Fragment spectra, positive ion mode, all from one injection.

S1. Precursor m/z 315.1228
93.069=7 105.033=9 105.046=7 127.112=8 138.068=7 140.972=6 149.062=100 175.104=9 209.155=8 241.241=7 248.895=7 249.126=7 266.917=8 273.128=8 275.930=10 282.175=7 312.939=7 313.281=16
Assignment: Tentative composition C18H19O5+. A better scan would help confirm this. Much of the strong signal is not assigned to this ion. Retention 7.4 min.

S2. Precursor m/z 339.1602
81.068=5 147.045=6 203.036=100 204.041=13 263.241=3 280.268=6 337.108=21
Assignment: C21H23O4+; most likely C21H22O4 as [M+H]+. No structure assigned. A better scan would help confirm this. Confidence 0.84. Retention 8.6 min.
Ranked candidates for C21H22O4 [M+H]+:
23% Bergamottin, CC(C)=CCCC(C)=CCOc1c2ccoc2cc2oc(=O)ccc12
9% C=CC(C)(CCC=C(C)C)Oc1c2ccoc2cc2oc(=O)ccc12
5% CC(C)=CCCC(C)=CCOc1cc(=O)oc2cc3occc3cc12
3% CC1=C(COc2c3ccoc3cc3oc(=O)ccc23)CC(C)(C)CC1
3% 8-geranyloxypsoralen, CC(C)=CCCC(C)=CCOc1c2occc2cc2ccc(=O)oc12
57% not listed
Peak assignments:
147.045 C9H7O2+ (loss of C12H16O2)
203.036 C11H7O4+ (loss of C10H16)

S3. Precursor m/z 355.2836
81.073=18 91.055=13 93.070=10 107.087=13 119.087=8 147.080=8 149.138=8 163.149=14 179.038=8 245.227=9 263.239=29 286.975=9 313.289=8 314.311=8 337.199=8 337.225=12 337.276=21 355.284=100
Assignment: Small ions: 163.149 C12H19+, 107.087 C8H11+, 91.055 C7H7+. No confident formula. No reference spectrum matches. Retention 8.9 min.

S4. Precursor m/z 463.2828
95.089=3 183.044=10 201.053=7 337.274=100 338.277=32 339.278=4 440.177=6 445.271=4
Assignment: [M+H]+ of C23H43O7P; a weak lead is CCCCCC=CCC=CCCCCCCCC(=O)OCC(O)COP(=O)(O)OCC or something close to it. A better scan would help confirm this. Confidence 0.66. Retention 8.0 min.
Ranked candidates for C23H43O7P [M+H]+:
66% CCCCCC=CCC=CCCCCCCCC(=O)OCC(O)COP(=O)(O)OCC
34% not listed
Peak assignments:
201.053 C5H14O6P+
337.274 C21H37O3+ (loss of C2H7O4P)

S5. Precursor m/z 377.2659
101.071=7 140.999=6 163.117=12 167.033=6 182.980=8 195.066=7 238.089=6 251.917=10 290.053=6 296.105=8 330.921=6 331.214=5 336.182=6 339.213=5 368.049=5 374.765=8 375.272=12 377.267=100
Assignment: Tentative composition C21H38NaO4+. This ion alone may not settle the call. Retention 8.9 min.

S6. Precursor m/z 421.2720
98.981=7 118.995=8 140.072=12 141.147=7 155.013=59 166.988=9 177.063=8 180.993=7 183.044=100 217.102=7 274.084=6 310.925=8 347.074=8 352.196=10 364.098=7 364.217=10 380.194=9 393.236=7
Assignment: Tentative composition C21H42O6P+. This ion alone may not settle the call. Retention 8.7 min.

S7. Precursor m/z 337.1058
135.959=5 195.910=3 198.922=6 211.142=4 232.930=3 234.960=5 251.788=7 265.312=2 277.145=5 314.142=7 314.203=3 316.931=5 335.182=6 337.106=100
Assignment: Tentative composition C18H18NaO5+. This ion alone may not settle the call. Retention 7.3 min.

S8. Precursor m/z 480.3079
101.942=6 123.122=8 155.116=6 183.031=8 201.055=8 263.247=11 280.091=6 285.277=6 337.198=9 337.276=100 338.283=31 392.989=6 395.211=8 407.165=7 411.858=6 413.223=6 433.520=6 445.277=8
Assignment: Tentative composition C23H47NO7P+. A better scan would help confirm this. Confidence 0.81. Retention 8.1 min.
Peak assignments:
201.055 C12H9O3+
337.276 C21H37O3+ (loss of C2H10NO4P)
338.283 C17H41NO3P+ (loss of C6H6O4)

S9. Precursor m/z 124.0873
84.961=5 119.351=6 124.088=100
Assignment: The ion is C6H10N3+. A better scan would help confirm this. Retention 8.1 min.

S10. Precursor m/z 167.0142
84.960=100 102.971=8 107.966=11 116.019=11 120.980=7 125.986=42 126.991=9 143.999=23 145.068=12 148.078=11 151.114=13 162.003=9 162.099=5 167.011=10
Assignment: Reads as inorganic or metal-containing ion. Confidence 0.80. Retention 7.2 min.

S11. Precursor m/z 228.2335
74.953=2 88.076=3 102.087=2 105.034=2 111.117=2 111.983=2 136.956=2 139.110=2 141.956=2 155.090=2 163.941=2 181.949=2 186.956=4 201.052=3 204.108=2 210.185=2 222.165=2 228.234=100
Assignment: Small ions: 111.117 C8H15+, 88.076 C4H10NO+. No confident formula. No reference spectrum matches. Retention 7.9 min.

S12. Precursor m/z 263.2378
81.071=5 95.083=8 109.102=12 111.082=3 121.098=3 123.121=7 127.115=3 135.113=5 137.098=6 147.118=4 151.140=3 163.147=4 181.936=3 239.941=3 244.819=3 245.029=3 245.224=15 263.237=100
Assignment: The ion is C18H31O+. Retention 8.8 min.

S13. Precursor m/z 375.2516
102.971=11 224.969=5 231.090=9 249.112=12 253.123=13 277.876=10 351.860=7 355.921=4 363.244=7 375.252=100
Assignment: Tentative composition C21H36NaO4+. This ion alone may not settle the call. Retention 8.1 min.

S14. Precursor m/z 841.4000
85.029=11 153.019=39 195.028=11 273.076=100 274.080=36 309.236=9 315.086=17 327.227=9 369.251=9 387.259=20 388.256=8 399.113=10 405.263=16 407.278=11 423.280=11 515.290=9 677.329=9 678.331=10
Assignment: Tentative composition C45H61O15+. A better scan would help confirm this. Retention 8.0 min.

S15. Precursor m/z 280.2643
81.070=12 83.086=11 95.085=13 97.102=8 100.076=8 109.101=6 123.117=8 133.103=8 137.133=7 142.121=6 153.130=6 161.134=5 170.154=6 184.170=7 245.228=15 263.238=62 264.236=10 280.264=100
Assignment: Tentatively the lipid FA 18:2 amide (C18H33NO, [M+H]+). Confidence 0.58. Retention 8.6 min.
Peak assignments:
81.070 C6H9+ (loss of C12H25NO)
83.086 C6H11+ (loss of C12H23NO)
95.085 C7H11+ (loss of C11H23NO)
97.102 C7H13+ (loss of C11H21NO)
100.076 C5H10NO+ (loss of C13H24)
109.101 C8H13+ (loss of C10H21NO)
123.117 C9H15+ (loss of C9H19NO)
137.133 C10H17+ (loss of C8H17NO)
170.154 C10H20NO+ (loss of C8H14)
184.170 C11H22NO+ (loss of C7H12)
245.228 C18H29+ (loss of H2O + NH3)
263.238 C18H31O+ (loss of NH3)
280.264 C18H34NO+ precursor

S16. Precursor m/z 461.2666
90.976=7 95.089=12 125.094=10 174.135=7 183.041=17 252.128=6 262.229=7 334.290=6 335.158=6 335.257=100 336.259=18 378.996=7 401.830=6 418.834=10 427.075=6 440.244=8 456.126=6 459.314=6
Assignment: Tentative composition C23H42O7P+. A better scan would help confirm this. Retention 7.5 min.

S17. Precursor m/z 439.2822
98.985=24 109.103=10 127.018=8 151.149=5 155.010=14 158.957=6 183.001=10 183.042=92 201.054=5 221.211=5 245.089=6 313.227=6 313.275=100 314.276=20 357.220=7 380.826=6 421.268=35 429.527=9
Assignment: [M+H]+ of C21H43O7P; a weak lead is CCCCCCCCCCCCCCCC(=O)OCC(O)COP(=O)(O)OCC or something close to it. Class: Glycerophospholipids. Confidence 0.56. Retention 8.7 min.
Ranked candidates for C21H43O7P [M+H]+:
56% CCCCCCCCCCCCCCCC(=O)OCC(O)COP(=O)(O)OCC
9% CCCCCCCCCCCCCCCC(=O)OCC(O)COP(=O)(OC)OC
35% not listed
Peak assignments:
98.985 H4O4P+
151.149 C11H19+
183.042 C5H12O5P+
313.275 C19H37O3+ (loss of C2H7O4P)
357.220 C19H34O4P+ (loss of C2H10O3)

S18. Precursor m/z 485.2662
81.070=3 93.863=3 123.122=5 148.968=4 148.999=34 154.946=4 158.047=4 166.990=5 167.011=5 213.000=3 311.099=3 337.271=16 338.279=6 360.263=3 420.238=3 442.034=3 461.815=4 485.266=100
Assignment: [M+Na]+ of C23H43O7P; probably CCCCCC=CCC=CCCCCCCCC(=O)OCC(O)COP(=O)(O)OCC or a near isomer. Confidence 0.71. Retention 8.1 min.
Ranked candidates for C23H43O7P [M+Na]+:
71% CCCCCC=CCC=CCCCCCCCC(=O)OCC(O)COP(=O)(O)OCC
29% not listed
Peak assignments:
81.070 C6H9+
148.999 C2H7NaO4P+
166.990 C7H4O3P+
485.266 C23H43NaO7P+ precursor

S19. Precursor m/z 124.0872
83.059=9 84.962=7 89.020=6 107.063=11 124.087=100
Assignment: The ion is C6H10N3+. Retention 8.5 min.

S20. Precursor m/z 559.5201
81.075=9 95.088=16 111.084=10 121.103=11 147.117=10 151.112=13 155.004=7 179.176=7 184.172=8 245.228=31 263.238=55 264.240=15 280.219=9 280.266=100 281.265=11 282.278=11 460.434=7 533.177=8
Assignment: Tentatively the lipid FA 18:2 amide (C18H33NO, [2M+H]+). This ion alone may not settle the call. Confidence 0.58. Retention 8.8 min.
Peak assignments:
147.117 C11H15+
151.112 C10H15O+
245.228 C18H29+
263.238 C18H31O+
280.266 C18H34NO+

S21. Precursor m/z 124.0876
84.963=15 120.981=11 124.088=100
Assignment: Tentative composition C6H10N3+. A better scan would help confirm this. Retention 7.5 min.

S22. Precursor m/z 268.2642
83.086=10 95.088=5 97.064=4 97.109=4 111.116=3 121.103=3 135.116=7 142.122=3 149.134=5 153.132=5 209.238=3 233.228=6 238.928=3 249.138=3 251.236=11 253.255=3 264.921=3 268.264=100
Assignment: Tentative composition C17H34NO+. Retention 8.8 min.

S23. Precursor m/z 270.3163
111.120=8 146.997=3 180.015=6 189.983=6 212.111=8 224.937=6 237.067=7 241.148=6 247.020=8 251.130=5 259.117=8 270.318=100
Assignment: Tentative composition C18H40N+. Retention 8.3 min.

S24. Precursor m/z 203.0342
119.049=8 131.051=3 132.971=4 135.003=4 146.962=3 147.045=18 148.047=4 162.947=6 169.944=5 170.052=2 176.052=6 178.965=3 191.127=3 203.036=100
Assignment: C11H7O4+; most likely C11H6O4 as [M+H]+. No structure assigned. Retention 8.7 min.

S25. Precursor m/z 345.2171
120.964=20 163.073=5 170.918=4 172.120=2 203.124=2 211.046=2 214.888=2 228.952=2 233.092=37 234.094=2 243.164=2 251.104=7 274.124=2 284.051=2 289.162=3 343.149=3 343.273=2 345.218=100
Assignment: [M+Na]+ of C16H35O4P, probably Bis(2-ethylhexyl) phosphate, CCCCC(CC)COP(=O)(O)OCC(CC)CCCC. Class: Organic phosphoric acids and derivatives. Confidence 0.83. Retention 7.8 min.
Ranked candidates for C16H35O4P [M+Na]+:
83% Bis(2-ethylhexyl) phosphate, CCCCC(CC)COP(=O)(O)OCC(CC)CCCC
17% not listed
Peak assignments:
233.092 C8H19NaO4P+ (loss of C8H16)
345.218 C16H35NaO4P+ precursor

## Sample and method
Sample origin: Citrus sinensis
Mass spectrometer: maXis 4G
Preparation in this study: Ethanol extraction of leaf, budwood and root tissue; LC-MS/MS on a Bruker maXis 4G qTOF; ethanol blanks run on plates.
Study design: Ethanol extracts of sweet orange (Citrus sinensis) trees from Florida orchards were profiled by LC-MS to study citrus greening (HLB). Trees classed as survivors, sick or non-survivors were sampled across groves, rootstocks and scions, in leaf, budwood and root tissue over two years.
Health: Non-Survivor
Strain: Ruby Red scion
Disease rating: 1
Setting: orchard grove
Extract: ethanol
Material: Budwood
Genotype: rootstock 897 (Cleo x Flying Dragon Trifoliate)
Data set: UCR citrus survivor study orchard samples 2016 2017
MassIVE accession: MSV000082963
